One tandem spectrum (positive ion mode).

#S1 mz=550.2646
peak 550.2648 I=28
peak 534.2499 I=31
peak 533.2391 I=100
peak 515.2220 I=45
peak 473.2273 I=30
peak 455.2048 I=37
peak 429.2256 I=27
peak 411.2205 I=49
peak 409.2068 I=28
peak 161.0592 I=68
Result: Ion formula C28H40NO10+; adduct and structure open. This ion alone may not settle the call. RT 5.1 min.

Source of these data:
Organism: Citrus sinensis
Mass spectrometer: maXis 4G
Preparation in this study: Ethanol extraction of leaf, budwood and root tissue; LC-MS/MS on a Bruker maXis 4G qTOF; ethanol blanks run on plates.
Material: Roots
Extract: ethanol
Strain: Valencia scion
Health: Sick
Genotype: rootstock Swingle
Disease rating: 4
Setting: orchard grove
Title: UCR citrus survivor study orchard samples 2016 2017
